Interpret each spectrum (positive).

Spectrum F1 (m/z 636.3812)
strong (>30%): 89.060 [C4H9O2+ (*CCOCCO)] 117.055 [C5H9O3+]
medium (5-30%): 87.044 [C4H7O2+] 133.086 [C6H13O3+ (*CCOCCOCCO)] 161.081 [C7H13O4+] 177.112 [C8H17O4+ (*CCOCCOCCOCCO)]
Annotation?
[M+NH4]+ of C27H54O15, probably COC(=O)COCCOCCOCCOCCOCCOCCOCCOCCOCCOCCOCCOCCO. Class: Carboxylic acids and derivatives. Confidence 0.73. RT 5.3 min.
Possible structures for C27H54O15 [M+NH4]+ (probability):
  COC(=O)COCCOCCOCCOCCOCCOCCOCCOCCOCCOCCOCCOCCO: 73%
  O=C(O)CCOCCOCCOCCOCCOCCOCCOCCOCCOCCOCCOCCOCCO: 6%
  not listed: 21%

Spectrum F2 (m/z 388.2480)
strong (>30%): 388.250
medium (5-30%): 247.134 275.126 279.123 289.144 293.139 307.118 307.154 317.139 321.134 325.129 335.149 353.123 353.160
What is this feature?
Tentative composition C23H34NO4+. This scan alone may not settle the call. RT 5.2 min.

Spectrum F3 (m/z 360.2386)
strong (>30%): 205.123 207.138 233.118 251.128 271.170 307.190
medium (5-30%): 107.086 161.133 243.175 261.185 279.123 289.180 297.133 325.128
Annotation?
Ion C18H34NO6+, likely [M+NH4]+ of C18H30O6; structure open. RT 5.3 min.

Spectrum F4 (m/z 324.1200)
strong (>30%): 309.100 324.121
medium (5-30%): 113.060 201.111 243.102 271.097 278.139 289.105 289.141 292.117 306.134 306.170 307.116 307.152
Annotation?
By mass alone: 113.060 C6H9O2+. No confident formula. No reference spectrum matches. RT 5.3 min.

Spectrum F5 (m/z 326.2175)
strong (>30%): 89.060 [C4H9O2+] 115.075 [C6H11O2+] 133.086 [C6H13O3+ (C8H19NO4 lost)] 277.165 [C13H25O6+ (CH7NO lost)] 309.134
medium (5-30%): 97.101 [C7H13+] 101.060 [C5H9O2+] 127.075 [C7H11O2+ (C7H21NO5 lost)] 177.112 [C8H17O4+ (C6H15NO3 lost)] 195.123 [C8H19O5+ (C6H13NO2 lost)] 245.117 263.128 291.123 309.225
What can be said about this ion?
Ion C14H32NO7+, likely [M+NH4]+ of C14H28O7; structure open. Confidence 0.89. RT 5.3 min.

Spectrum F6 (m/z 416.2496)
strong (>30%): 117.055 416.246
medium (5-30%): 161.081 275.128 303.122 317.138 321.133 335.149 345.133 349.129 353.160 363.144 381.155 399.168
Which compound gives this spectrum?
[M+NH4]+ of C17H34O10; a weak lead is COC(=O)COCCOCCOCCOCCOCCOCCOCCO or something close to it. Much of the strong signal is not assigned to this ion. RT 5.2 min.

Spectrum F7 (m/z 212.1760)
strong (>30%): 152.144 [C10H18N+ (CH4N2O lost)] 170.154 [C10H20NO+ (CH2N2 lost)] 212.176 [C11H22N3O+ precursor]
Identity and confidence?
Ion C11H22N3O+, likely [M+H]+ of C11H21N3O; structure open. Confidence 0.82. RT 5.2 min.

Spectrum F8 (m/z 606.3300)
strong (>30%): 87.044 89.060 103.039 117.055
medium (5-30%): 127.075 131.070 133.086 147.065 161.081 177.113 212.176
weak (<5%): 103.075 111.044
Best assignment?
By mass alone: 161.081 C7H13O4+, 147.065 C6H11O4+, 133.086 C6H13O3+, 131.070 C6H11O3+, 127.075 C7H11O2+, 117.055 C5H9O3+, 103.039 C4H7O3+, 89.060 C4H9O2+, 87.044 C4H7O2+. Possible markers: 133.086 (polyethylene glycol unit), 89.060 (polyethylene glycol unit). No confident formula. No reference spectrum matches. RT 5.2 min.

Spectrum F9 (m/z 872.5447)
strong (>30%): 89.060 [C4H9O2+ (*CCOCCO)] 133.086 [C6H13O3+ (*CCOCCOCCO)]
medium (5-30%): 86.097 87.044 [C4H7O2+] 125.060 [C7H9O2+] 128.051 177.112 [C8H17O4+ (*CCOCCOCCOCCO)] 226.927 313.180 [C20H25O3+] 447.351
What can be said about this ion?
[M+NH4]+ of C38H78O20, probably OCCOCCOCCOCCOCCOCCOCCOCCOCCOCCOCCOCCOCCOCCOCCOCCOCCOCCOCCO. Confidence 0.72. RT 5.3 min.
Possible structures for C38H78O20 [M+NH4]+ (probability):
  OCCOCCOCCOCCOCCOCCOCCOCCOCCOCCOCCOCCOCCOCCOCCOCCOCCOCCOCCO: 72%
  not listed: 28%

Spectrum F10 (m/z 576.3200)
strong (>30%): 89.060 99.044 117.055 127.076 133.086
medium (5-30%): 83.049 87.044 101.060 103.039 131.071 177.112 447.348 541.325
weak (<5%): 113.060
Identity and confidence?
By mass alone: 133.086 C6H13O3+, 131.071 C6H11O3+, 127.076 C7H11O2+, 117.055 C5H9O3+, 103.039 C4H7O3+, 101.060 C5H9O2+, 99.044 C5H7O2+, 89.060 C4H9O2+, 87.044 C4H7O2+, 83.049 C5H7O+. Possible markers: 133.086 (polyethylene glycol unit), 89.060 (polyethylene glycol unit). Ranked ion formulas (unconfirmed): C28H50NO9S+ (92% of fragment height). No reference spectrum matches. RT 5.3 min.

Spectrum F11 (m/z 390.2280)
strong (>30%): 85.029 [C4H5O2+] 390.229 [C22H32NO5+ precursor]
medium (5-30%): 95.086 [C7H11+] 145.050 [C6H9O4+] 220.133 [C13H18NO2+ (C9H14O3 lost)] 346.238 [C21H32NO3+ (CO2 lost)]
weak (<5%): 81.070 [C6H9+] 107.086 [C8H11+] 144.102 [C7H14NO2+] 151.148 [C11H19+] 169.159 [C11H21O+] 204.123 [C9H18NO4+ (C13H14O lost)] 309.134
What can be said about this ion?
Tentative composition C22H32NO5+. Confidence 0.75. RT 5.3 min.

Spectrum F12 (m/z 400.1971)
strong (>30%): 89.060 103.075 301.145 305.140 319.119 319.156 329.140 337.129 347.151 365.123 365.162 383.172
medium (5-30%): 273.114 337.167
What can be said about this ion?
Ion C19H30NO8+, likely [M+NH4]+ of C19H26O8; structure open. RT 5.2 min.

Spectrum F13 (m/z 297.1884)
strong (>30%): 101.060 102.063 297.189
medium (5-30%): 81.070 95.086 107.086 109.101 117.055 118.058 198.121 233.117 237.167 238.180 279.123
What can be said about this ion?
Losses from the precursor: C2H4O2 to 237.167. By mass alone: 109.101 C8H13+, 107.086 C8H11+, 101.060 C5H9O2+, 95.086 C7H11+, 81.070 C6H9+. No confident formula. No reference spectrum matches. RT 5.3 min.

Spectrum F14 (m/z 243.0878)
strong (>30%): 243.088 [C12H11N4O2+ precursor]
medium (5-30%): 172.087 [C10H10N3+ (C2HNO2 lost)] 216.077 [C11H10N3O2+ (HCN lost)]
weak (<5%): 95.086 107.086 119.086 [C9H11+ (C3N4O2 lost)] 123.080 165.091 174.103 183.102 198.066 [C11H8N3O+ (CH3NO lost)] 200.082 [C11H10N3O+ (HNCO lost)] 218.093 225.148
Which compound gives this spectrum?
Likely lumichrome, Cc1cc2nc3[nH]c(=O)[nH]c(=O)c3nc2cc1C or a close isomer (C12H10N4O2, [M+H]+). Confidence 0.89. RT 5.3 min.

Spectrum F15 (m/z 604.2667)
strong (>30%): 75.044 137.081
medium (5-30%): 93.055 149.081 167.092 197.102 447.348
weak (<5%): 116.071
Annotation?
By mass alone: 167.092 C6H15O5+, 149.081 C6H13O4+, 137.081 C5H13O4+, 93.055 C3H9O3+, 75.044 C3H7O2+. Ranked ion formulas (unconfirmed): C31H43NO9P+ (89% of fragment height). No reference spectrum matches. RT 5.4 min.

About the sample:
Source given for the study: environmental samples
Instrument: Q Exactive
Sample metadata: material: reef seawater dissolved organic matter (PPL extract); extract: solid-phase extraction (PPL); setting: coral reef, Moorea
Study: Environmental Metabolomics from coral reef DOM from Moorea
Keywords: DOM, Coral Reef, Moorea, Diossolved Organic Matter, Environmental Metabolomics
